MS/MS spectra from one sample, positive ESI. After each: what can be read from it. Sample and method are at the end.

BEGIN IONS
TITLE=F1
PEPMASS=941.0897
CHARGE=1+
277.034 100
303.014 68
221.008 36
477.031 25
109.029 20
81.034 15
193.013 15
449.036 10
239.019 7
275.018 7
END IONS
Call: Ion formula probably C40H29O27+. Likely class: Tannins. Eluted at 230 s.
Peak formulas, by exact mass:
  81.034 C5H5O+
  109.029 C6H5O2+
  193.013 C9H5O5+
  239.019 C10H7O7+
  275.018 C13H7O7+
  277.034 C13H9O7+
  449.036 C19H13O13+
  477.031 C20H13O14+

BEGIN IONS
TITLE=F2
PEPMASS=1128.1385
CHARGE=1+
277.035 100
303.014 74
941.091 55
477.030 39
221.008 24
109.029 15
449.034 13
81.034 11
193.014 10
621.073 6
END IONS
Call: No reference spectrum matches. No confident formula. Fragments with one fitting formula: 109.029 C6H5O2+, 81.034 C5H5O+. Eluted at 230 s.

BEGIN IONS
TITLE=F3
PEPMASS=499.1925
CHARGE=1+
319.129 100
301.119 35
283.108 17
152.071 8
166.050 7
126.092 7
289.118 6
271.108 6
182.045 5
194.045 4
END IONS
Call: C22H31N2O11+; most likely C22H30N2O11 as [M+H]+. No structure assigned. Eluted at 231 s.
Peak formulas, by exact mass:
  126.092 C7H12NO+
  152.071 C8H10NO2+
  166.050 C8H8NO3+
  182.045 C8H8NO4+
  194.045 C9H8NO4+
  271.108 C15H15N2O3+
  289.118 C15H17N2O4+
  301.119 C16H17N2O4+ (C6H14O7 lost)
  319.129 C16H19N2O5+ (C6H12O6 lost)

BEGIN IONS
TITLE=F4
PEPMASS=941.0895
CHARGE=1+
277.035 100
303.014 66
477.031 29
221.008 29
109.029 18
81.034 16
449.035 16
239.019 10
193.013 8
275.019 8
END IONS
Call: Ion formula probably C40H29O27+. Likely class: Tannins. Eluted at 231 s.
Peak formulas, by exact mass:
  81.034 C5H5O+
  109.029 C6H5O2+
  193.013 C9H5O5+
  239.019 C10H7O7+
  275.019 C13H7O7+
  277.035 C13H9O7+
  449.035 C19H13O13+
  477.031 C20H13O14+

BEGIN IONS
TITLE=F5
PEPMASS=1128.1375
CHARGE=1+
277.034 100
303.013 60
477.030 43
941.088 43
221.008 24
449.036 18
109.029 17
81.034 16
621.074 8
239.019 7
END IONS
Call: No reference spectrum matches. No confident formula. Fragments with one fitting formula: 109.029 C6H5O2+, 81.034 C5H5O+. Eluted at 231 s.

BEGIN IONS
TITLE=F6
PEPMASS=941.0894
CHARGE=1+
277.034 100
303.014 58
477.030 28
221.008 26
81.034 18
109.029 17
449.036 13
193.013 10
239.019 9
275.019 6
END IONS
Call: Ion formula probably C40H29O27+. Likely class: Tannins. Eluted at 232 s.
Peak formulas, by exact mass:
  81.034 C5H5O+
  109.029 C6H5O2+
  193.013 C9H5O5+
  239.019 C10H7O7+
  275.019 C13H7O7+
  277.034 C13H9O7+
  449.036 C19H13O13+
  477.030 C20H13O14+

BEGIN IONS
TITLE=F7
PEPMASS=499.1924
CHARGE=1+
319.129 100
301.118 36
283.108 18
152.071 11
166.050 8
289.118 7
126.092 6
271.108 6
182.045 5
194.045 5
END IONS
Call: C22H31N2O11+; most likely C22H30N2O11 as [M+H]+. No structure assigned. Eluted at 233 s.
Peak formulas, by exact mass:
  126.092 C7H12NO+
  152.071 C8H10NO2+
  166.050 C8H8NO3+
  182.045 C8H8NO4+
  194.045 C9H8NO4+
  271.108 C15H15N2O3+
  289.118 C15H17N2O4+
  301.118 C16H17N2O4+ (C6H14O7 lost)
  319.129 C16H19N2O5+ (C6H12O6 lost)

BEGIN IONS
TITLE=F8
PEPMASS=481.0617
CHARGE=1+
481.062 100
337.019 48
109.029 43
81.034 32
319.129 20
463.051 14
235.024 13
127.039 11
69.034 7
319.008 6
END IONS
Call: C20H17O14+; most likely C20H16O14 as [M+H]+. No structure assigned. Likely class: Tannins. Eluted at 233 s.
Peak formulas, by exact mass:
  69.034 C4H5O+
  81.034 C5H5O+
  109.029 C6H5O2+
  127.039 C6H7O3+
  235.024 C11H7O6+
  337.019 C14H9O10+ (C6H8O4 lost)
  463.051 C20H15O13+ (H2O lost)
  481.062 C20H17O14+ (precursor)

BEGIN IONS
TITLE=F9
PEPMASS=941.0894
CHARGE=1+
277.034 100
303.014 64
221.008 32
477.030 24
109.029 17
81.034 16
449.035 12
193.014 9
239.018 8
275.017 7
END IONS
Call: Ion formula probably C40H29O27+. Likely class: Tannins. Eluted at 234 s.
Peak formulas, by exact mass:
  81.034 C5H5O+
  109.029 C6H5O2+
  193.014 C9H5O5+
  239.018 C10H7O7+
  277.034 C13H9O7+
  449.035 C19H13O13+
  477.030 C20H13O14+

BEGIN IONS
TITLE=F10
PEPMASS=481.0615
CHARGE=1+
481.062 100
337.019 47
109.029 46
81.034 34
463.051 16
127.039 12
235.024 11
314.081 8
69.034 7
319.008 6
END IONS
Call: C20H17O14+; most likely C20H16O14 as [M+H]+. No structure assigned. Likely class: Tannins. Eluted at 235 s.
Peak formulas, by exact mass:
  69.034 C4H5O+
  81.034 C5H5O+
  109.029 C6H5O2+
  127.039 C6H7O3+
  235.024 C11H7O6+
  337.019 C14H9O10+ (C6H8O4 lost)
  463.051 C20H15O13+ (H2O lost)
  481.062 C20H17O14+ (precursor)

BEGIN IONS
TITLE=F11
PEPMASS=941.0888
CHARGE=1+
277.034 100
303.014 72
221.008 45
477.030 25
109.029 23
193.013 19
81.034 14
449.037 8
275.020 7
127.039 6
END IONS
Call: Ion formula probably C40H29O27+. Likely class: Tannins. Eluted at 238 s.
Peak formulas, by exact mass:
  81.034 C5H5O+
  109.029 C6H5O2+
  127.039 C6H7O3+
  193.013 C9H5O5+
  275.020 C13H7O7+
  277.034 C13H9O7+
  449.037 C19H13O13+
  477.030 C20H13O14+

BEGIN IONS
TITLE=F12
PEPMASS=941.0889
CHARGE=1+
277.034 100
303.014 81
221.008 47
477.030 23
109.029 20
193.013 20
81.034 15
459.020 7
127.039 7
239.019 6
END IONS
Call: Ion formula probably C40H29O27+. Likely class: Tannins. Eluted at 240 s.
Peak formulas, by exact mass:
  81.034 C5H5O+
  109.029 C6H5O2+
  127.039 C6H7O3+
  193.013 C9H5O5+
  239.019 C10H7O7+
  277.034 C13H9O7+
  459.020 C20H11O13+
  477.030 C20H13O14+

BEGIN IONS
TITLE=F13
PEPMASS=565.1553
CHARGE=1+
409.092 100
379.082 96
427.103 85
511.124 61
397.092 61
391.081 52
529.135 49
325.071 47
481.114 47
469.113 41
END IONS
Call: The ion is C26H29O14+. Likely class: Flavonoids. Eluted at 240 s.
Peak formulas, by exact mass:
  325.071 C18H13O6+
  397.092 C21H17O8+ (C5H12O6 lost)
  427.103 C22H19O9+ (C4H10O5 lost)
  469.113 C24H21O10+ (C2H8O4 lost)
  481.114 C25H21O10+ (CH8O4 lost)
  511.124 C26H23O11+ (3 H2O lost)
  529.135 C26H25O12+ (2 H2O lost)

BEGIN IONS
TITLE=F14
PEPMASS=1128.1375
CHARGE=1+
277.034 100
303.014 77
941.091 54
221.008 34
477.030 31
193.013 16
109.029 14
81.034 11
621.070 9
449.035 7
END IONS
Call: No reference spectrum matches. No confident formula. Fragments with one fitting formula: 109.029 C6H5O2+, 81.034 C5H5O+. Eluted at 240 s.

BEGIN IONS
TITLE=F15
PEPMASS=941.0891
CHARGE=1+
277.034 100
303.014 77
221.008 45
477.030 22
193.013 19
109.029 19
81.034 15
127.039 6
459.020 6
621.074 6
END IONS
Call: Ion formula probably C40H29O27+. Likely class: Tannins. Eluted at 241 s.
Peak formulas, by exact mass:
  81.034 C5H5O+
  109.029 C6H5O2+
  127.039 C6H7O3+
  193.013 C9H5O5+
  277.034 C13H9O7+
  459.020 C20H11O13+
  477.030 C20H13O14+
  621.074 C26H21O18+

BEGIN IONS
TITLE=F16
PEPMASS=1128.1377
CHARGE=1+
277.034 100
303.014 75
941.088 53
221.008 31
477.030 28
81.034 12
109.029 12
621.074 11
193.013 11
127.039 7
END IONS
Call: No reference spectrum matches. No confident formula. Fragments with one fitting formula: 109.029 C6H5O2+, 81.034 C5H5O+. Eluted at 242 s.

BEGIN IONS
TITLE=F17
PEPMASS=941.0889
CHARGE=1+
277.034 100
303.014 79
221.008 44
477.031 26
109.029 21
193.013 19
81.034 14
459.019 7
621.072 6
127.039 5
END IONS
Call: Ion formula probably C40H29O27+. Likely class: Tannins. Eluted at 242 s.
Peak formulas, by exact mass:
  81.034 C5H5O+
  109.029 C6H5O2+
  127.039 C6H7O3+
  193.013 C9H5O5+
  277.034 C13H9O7+
  459.019 C20H11O13+
  477.031 C20H13O14+
  621.072 C26H21O18+

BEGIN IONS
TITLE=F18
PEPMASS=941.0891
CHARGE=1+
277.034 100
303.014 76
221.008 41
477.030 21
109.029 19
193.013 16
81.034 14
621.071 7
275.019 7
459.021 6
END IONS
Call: Ion formula probably C40H29O27+. Likely class: Tannins. Eluted at 244 s.
Peak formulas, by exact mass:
  81.034 C5H5O+
  109.029 C6H5O2+
  193.013 C9H5O5+
  275.019 C13H7O7+
  277.034 C13H9O7+
  459.021 C20H11O13+
  477.030 C20H13O14+
  621.071 C26H21O18+

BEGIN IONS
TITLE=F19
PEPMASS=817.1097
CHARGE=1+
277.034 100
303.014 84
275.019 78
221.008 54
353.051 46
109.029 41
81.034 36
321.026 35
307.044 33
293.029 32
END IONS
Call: C35H29O23+; most likely C35H28O23 as [M+H]+. No structure assigned. Likely class: Tannins. Eluted at 244 s.
Peak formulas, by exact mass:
  81.034 C5H5O+
  109.029 C6H5O2+
  275.019 C13H7O7+
  277.034 C13H9O7+
  293.029 C13H9O8+
  307.044 C14H11O8+
  321.026 C14H9O9+
  353.051 C15H13O10+

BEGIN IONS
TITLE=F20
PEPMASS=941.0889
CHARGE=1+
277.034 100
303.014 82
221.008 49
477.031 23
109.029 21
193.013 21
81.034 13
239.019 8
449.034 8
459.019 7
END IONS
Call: Ion formula probably C40H29O27+. Likely class: Tannins. Eluted at 245 s.
Peak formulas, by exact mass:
  81.034 C5H5O+
  109.029 C6H5O2+
  193.013 C9H5O5+
  239.019 C10H7O7+
  277.034 C13H9O7+
  449.034 C19H13O13+
  459.019 C20H11O13+
  477.031 C20H13O14+

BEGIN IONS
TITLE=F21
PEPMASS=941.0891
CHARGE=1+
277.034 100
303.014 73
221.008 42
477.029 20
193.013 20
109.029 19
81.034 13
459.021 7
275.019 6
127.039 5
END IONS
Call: Ion formula probably C40H29O27+. Eluted at 246 s.
Peak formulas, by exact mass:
  81.034 C5H5O+
  109.029 C6H5O2+
  127.039 C6H7O3+
  193.013 C9H5O5+
  275.019 C13H7O7+
  277.034 C13H9O7+
  459.021 C20H11O13+
  477.029 C20H13O14+

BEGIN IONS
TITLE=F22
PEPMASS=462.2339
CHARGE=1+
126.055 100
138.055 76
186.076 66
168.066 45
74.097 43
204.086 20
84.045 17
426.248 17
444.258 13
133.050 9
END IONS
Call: Ion formula probably C21H36NO10+. Eluted at 248 s.
Peak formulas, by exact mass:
  74.097 C4H12N+
  84.045 C4H6NO+
  126.055 C6H8NO2+
  133.050 C5H9O4+
  138.055 C7H8NO2+
  168.066 C8H10NO3+
  186.076 C8H12NO4+
  204.086 C8H14NO5+

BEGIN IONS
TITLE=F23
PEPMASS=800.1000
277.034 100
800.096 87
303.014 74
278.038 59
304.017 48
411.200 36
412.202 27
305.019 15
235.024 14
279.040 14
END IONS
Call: Ion formula probably C35H27O22+. What was isolated is the M+1 isotope of that ion. Eluted at 248 s.

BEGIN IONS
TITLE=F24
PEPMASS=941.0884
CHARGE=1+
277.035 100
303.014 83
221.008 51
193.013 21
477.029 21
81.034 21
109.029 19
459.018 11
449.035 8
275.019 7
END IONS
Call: Ion formula probably C40H29O27+. Likely class: Tannins. Eluted at 249 s.
Peak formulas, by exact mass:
  81.034 C5H5O+
  109.029 C6H5O2+
  193.013 C9H5O5+
  275.019 C13H7O7+
  277.035 C13H9O7+
  449.035 C19H13O13+
  459.018 C20H11O13+
  477.029 C20H13O14+

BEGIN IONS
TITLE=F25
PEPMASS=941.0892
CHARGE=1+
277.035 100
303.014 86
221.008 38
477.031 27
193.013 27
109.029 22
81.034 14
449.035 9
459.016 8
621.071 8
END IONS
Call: Ion formula probably C40H29O27+. Likely class: Tannins. Eluted at 250 s.
Peak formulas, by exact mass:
  81.034 C5H5O+
  109.029 C6H5O2+
  193.013 C9H5O5+
  277.035 C13H9O7+
  449.035 C19H13O13+
  477.031 C20H13O14+
  621.071 C26H21O18+

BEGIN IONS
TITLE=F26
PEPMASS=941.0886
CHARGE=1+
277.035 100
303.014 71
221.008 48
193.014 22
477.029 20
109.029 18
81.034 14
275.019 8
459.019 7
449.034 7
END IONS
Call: Ion formula probably C40H29O27+. Eluted at 252 s.
Peak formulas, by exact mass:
  81.034 C5H5O+
  109.029 C6H5O2+
  193.014 C9H5O5+
  275.019 C13H7O7+
  277.035 C13H9O7+
  449.034 C19H13O13+
  459.019 C20H11O13+
  477.029 C20H13O14+

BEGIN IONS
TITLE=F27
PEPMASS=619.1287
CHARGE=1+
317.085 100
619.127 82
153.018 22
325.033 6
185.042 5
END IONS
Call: Tentatively Quercetin 3-sambubioside, O=c1c(OC2OC(CO)C(O)C(O)C2OC2OCC(O)C(O)C2O)c(-c2ccc(O)c(O)c2)oc2cc(O)cc(O)c12 or a related isomer (C26H28O16, [M+Na]+). Likely class: Flavonoids. Eluted at 252 s.
Ranked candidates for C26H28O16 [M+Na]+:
  0.29 Quercetin 3-sambubioside, O=c1c(OC2OC(CO)C(O)C(O)C2OC2OCC(O)C(O)C2O)c(-c2ccc(O)c(O)c2)oc2cc(O)cc(O)c12
  0.05 Quercetin-3-O-vicianoside, O=c1c(OC2OC(COC3OCC(O)C(O)C3O)C(O)C(O)C2O)c(-c2ccc(O)c(O)c2)oc2cc(O)cc(O)c12
  0.66 none of these
Peak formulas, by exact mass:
  153.018 C7H5O4+
  185.042 C6H10NaO5+
  317.085 C11H18NaO9+
  619.127 C26H28NaO16+ (precursor)

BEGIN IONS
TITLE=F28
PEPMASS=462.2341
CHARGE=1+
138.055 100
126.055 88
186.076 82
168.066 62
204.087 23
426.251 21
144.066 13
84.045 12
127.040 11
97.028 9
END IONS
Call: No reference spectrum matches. No confident formula. Fragments with one fitting formula: 168.066 C8H10NO3+, 144.066 C6H10NO3+, 138.055 C7H8NO2+, 127.040 C6H7O3+, 126.055 C6H8NO2+, 97.028 C5H5O2+, 84.045 C4H6NO+. Eluted at 253 s.

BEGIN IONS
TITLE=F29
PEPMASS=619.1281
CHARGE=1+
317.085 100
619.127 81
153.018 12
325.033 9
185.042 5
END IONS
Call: Tentatively Quercetin 3-sambubioside, O=c1c(OC2OC(CO)C(O)C(O)C2OC2OCC(O)C(O)C2O)c(-c2ccc(O)c(O)c2)oc2cc(O)cc(O)c12 or a related isomer (C26H28O16, [M+Na]+). Likely class: Flavonoids. Eluted at 253 s.
Ranked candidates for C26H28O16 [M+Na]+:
  0.29 Quercetin 3-sambubioside, O=c1c(OC2OC(CO)C(O)C(O)C2OC2OCC(O)C(O)C2O)c(-c2ccc(O)c(O)c2)oc2cc(O)cc(O)c12
  0.05 Quercetin-3-O-vicianoside, O=c1c(OC2OC(COC3OCC(O)C(O)C3O)C(O)C(O)C2O)c(-c2ccc(O)c(O)c2)oc2cc(O)cc(O)c12
  0.66 none of these
Peak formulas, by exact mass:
  153.018 C7H5O4+
  185.042 C6H10NaO5+
  317.085 C11H18NaO9+
  325.033 C15H10NaO7+
  619.127 C26H28NaO16+ (precursor)

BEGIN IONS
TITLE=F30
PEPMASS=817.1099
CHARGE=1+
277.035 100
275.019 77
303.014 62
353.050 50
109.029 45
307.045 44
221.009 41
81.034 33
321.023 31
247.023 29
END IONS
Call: C35H29O23+; most likely C35H28O23 as [M+H]+. No structure assigned. Likely class: Tannins. Eluted at 253 s.
Peak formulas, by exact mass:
  81.034 C5H5O+
  109.029 C6H5O2+
  247.023 C12H7O6+
  275.019 C13H7O7+
  277.035 C13H9O7+
  307.045 C14H11O8+
  321.023 C14H9O9+
  353.050 C15H13O10+

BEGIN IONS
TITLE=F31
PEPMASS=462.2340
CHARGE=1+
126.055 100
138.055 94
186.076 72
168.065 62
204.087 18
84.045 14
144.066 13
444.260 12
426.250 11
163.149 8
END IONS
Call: Ion formula probably C21H36NO10+. Eluted at 254 s.
Peak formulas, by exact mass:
  84.045 C4H6NO+
  126.055 C6H8NO2+
  138.055 C7H8NO2+
  144.066 C6H10NO3+
  163.149 C12H19+
  168.065 C8H10NO3+
  186.076 C8H12NO4+
  204.087 C8H14NO5+

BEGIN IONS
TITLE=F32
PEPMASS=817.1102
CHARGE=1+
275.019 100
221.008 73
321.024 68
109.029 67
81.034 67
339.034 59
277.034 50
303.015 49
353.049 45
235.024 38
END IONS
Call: C35H29O23+; most likely C35H28O23 as [M+H]+. No structure assigned. Likely class: Tannins. Eluted at 260 s.
Peak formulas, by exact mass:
  81.034 C5H5O+
  109.029 C6H5O2+
  235.024 C11H7O6+
  275.019 C13H7O7+
  277.034 C13H9O7+
  321.024 C14H9O9+
  339.034 C14H11O10+
  353.049 C15H13O10+

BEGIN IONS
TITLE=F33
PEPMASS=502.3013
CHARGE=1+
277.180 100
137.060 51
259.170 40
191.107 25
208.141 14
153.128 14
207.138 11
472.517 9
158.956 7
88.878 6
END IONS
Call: Ion formula probably C23H45NNaO9+. Another ion of the same compound would help confirm this. Eluted at 260 s.
Peak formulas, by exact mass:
  137.060 C8H9O2+
  153.128 C10H17O+
  191.107 C12H15O2+
  207.138 C13H19O2+
  259.170 C17H23O2+

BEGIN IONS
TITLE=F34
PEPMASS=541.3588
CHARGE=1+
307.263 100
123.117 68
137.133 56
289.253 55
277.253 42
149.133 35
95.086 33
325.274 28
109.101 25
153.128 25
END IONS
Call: C26H53O11+; most likely C26H52O11 as [M+H]+. No structure assigned. This scan alone may not settle the call. Eluted at 260 s.
Peak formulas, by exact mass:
  95.086 C7H11+
  109.101 C8H13+
  123.117 C9H15+
  137.133 C10H17+
  149.133 C11H17+
  153.128 C10H17O+
  277.253 C19H33O+
  289.253 C20H33O+

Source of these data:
Organism or sample type: Geranium maculatum
MS platform: Orbitrap Fusion
Study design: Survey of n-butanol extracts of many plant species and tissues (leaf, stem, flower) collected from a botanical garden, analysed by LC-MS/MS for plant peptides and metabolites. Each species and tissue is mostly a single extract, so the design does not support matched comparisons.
Material: leaf
Setting: botanical garden, adult live plants
Study: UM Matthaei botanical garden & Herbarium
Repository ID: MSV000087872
